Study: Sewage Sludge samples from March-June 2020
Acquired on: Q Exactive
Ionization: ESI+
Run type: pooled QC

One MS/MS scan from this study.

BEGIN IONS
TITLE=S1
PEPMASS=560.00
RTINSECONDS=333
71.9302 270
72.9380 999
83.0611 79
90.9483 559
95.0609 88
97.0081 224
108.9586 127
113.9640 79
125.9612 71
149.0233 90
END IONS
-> Likely inorganic or metal-containing ion. This scan alone may not settle the call. (p = 0.78)
